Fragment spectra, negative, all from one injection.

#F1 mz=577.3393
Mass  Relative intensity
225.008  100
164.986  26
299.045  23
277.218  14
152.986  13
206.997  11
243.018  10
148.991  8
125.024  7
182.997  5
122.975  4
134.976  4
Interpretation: Reads as multiply charged ion. This ion alone may not settle the call. Estimated probability 0.90. The spectrum may be mixed. Elutes at 407 s. Energy setting: 30.

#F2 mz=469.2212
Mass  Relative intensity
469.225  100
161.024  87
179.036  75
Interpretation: Tentative composition C27H33O7-. A better scan would help confirm this. Estimated probability 0.75. Elutes at 327 s. Energy setting: 30.
Annotated peaks: m/z 469.225 C27H33O7- precursor; m/z 179.036 C9H7O4-; m/z 161.024 C9H5O3-

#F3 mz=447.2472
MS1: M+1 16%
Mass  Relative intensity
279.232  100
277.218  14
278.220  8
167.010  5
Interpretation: Ranked ion formulas (unconfirmed): C19H35N4O8-, score 0.22. Elutes at 464 s. Energy setting: 30.

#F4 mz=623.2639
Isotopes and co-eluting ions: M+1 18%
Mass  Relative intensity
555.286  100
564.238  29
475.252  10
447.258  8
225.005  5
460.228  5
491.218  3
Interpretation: Not annotated. Elutes at 464 s. Energy setting: 30.

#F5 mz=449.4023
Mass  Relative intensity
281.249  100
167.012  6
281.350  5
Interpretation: Ranked ion formulas (unconfirmed): C29H53O3-, score 0.41. The spectrum may be mixed. Elutes at 542 s. Energy setting: 30.

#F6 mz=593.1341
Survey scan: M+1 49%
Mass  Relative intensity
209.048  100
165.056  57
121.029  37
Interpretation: Tentative composition C30H25O13-. A better scan would help confirm this. Elutes at 316 s. Energy setting: 30.

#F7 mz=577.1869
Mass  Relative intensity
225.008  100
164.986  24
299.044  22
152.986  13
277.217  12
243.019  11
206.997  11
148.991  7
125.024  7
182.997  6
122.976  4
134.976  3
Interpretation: Ranked ion formulas (unconfirmed): C27H33N2O10S-, score 0.26. The spectrum may be mixed. Elutes at 404 s. Energy setting: 30.

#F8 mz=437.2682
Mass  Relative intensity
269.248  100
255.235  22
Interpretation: Composition C21H42O7P-; not identified further. This ion alone may not settle the call. Estimated probability 0.90. Elutes at 541 s. Energy setting: 30.
Annotated peaks: m/z 269.248 C17H33O2-

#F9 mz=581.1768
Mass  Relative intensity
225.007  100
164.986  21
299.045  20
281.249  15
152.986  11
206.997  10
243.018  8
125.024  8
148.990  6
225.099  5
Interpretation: Fragments with one fitting formula: 125.024 C6H5O3-. Ranked ion formulas (unconfirmed): C22H34N2O14P-, score 0.10. The spectrum may be mixed. Elutes at 466 s. Energy setting: 30.

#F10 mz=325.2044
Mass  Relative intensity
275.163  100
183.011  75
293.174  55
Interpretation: Composition C18H29O5-; not identified further. A better scan would help confirm this. Elutes at 334 s. Energy setting: 30.

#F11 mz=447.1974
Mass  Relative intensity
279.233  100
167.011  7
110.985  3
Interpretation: Ranked ion formulas (unconfirmed): C24H32O6P-, score 0.16. The spectrum may be mixed. Elutes at 486 s. Energy setting: 30.

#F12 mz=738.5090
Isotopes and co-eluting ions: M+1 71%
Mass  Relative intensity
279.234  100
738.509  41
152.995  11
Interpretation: Likely formula C41H74NO8P ([M-H]-, ion C41H73NO8P-). Estimated probability 1.00. Elutes at 508 s. Energy setting: 30.
Annotated peaks: m/z 738.509 C41H73NO8P- precursor; m/z 279.234 C18H31O2-; m/z 152.995 C3H6O5P-
Ranked candidates for C41H74NO8P [M-H]-: LNAPE 18:2/N-18:2, CCCCCC=CCC=CCCCCCCCC(=O)NCCOP(=O)(O)OCC(O)COC(=O)CCCCCCCC=CCC=CCCCCC 30%; not listed 70%

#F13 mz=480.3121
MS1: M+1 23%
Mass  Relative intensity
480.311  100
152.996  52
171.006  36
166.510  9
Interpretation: Tentatively GP-NAE 18:0, CCCCCCCCCCCCCCCCCC(=O)NCCOP(=O)(O)OCC(O)CO or a related isomer (C23H48NO7P, [M-H]-). Class: Glycerophospholipids. Estimated probability 0.51. Elutes at 540 s. Energy setting: 30.
Annotated peaks: m/z 480.311 C23H47NO7P- precursor; m/z 171.006 C3H8O6P-; m/z 152.996 C3H6O5P-
Ranked candidates for C23H48NO7P [M-H]-: GP-NAE 18:0, CCCCCCCCCCCCCCCCCC(=O)NCCOP(=O)(O)OCC(O)CO 48%; CCCCCCCCCCCCCCCCCC(=O)C(CN)OP(=O)(O)OCC(O)CO 5%; not listed 47%

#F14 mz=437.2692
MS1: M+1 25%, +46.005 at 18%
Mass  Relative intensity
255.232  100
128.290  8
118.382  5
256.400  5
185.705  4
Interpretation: Tentative composition C21H42O7P-. This ion alone may not settle the call. Estimated probability 0.81. Elutes at 512 s. Energy setting: 30.
Annotated peaks: m/z 255.232 C16H31O2-

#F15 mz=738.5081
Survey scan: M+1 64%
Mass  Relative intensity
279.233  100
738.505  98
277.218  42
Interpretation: Likely formula C41H74NO8P ([M-H]-, ion C41H73NO8P-). Estimated probability 0.98. Elutes at 545 s. Energy setting: 30.
Annotated peaks: m/z 738.505 C41H73NO8P- precursor; m/z 279.233 C18H31O2-; m/z 277.218 C18H29O2-

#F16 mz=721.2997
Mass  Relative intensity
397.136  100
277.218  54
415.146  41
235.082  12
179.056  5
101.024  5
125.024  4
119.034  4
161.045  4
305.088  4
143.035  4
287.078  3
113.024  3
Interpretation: Ranked ion formulas (unconfirmed): C36H50O13P-, score 0.57. Top candidate: [M-H]- of C36H51O13P. Assuming C36H50O13P-: peaks explained: 305.088 C12H17O9-, 277.218 C18H29O2-, 235.082 C9H15O7-, 179.056 C6H11O6-, 161.045 C6H9O5-, 125.024 C6H5O3-, 119.034 C4H7O4-, 101.024 C4H5O3-. The spectrum may be mixed. Elutes at 379 s. Energy setting: 30.

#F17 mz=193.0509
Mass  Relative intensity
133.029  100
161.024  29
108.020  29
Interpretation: Composition C10H9O4-; not identified further. Estimated probability 1.00. Elutes at 357 s. Energy setting: 30.
Annotated peaks: m/z 161.024 C9H5O3-; m/z 133.029 C8H5O2-

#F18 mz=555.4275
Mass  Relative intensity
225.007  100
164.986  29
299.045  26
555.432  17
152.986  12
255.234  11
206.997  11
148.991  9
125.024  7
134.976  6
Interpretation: Ranked ion formulas (unconfirmed): C26H60N4O6P-, score 0.32. The spectrum may be mixed. Elutes at 458 s. Energy setting: 30.

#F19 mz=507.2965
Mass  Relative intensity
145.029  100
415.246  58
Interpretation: Composition C28H43O8-; not identified further. A better scan would help confirm this. Estimated probability 0.94. Elutes at 333 s. Energy setting: 30.
Annotated peaks: m/z 415.246 C25H35O5-; m/z 145.029 C9H5O2-

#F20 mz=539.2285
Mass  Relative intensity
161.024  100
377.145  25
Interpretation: Tentative composition C24H40ClO11-. This ion alone may not settle the call. Estimated probability 0.70. Elutes at 293 s. Energy setting: 30.
Annotated peaks: m/z 377.145 C16H25O10-; m/z 161.024 C9H5O3-

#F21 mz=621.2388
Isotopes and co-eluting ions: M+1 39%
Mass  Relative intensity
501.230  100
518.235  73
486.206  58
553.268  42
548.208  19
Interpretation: Ranked ion formulas (unconfirmed): C38H35F2N2O2S-, score 0.35. Elutes at 427 s. Energy setting: 30.

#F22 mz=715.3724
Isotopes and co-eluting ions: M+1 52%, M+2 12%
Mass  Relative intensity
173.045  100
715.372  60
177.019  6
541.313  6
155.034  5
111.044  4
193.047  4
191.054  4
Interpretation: Ranked ion formulas (unconfirmed): C40H51N4O8-, score 0.09. Elutes at 456 s. Energy setting: 30.

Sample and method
Sample origin: Ipomoea batatas
Instrument: Shimadzu LCMS-9030
Study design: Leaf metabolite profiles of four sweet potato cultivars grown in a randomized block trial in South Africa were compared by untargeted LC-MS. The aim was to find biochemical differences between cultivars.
Preparation in this study: Leaves ground in liquid nitrogen, extracted with 80% ice-cold methanol, sonicated, centrifuged, filtered (0.22 µm). Reversed-phase C18 UHPLC, Shimadzu LCMS-9030 qTOF, negative mode.
Sample: material: leaves; strain: Bellevue; method: reversed-phase C18, negative mode, Shimadzu LCMS-9030 qTOF; extract: 80% methanol
Title: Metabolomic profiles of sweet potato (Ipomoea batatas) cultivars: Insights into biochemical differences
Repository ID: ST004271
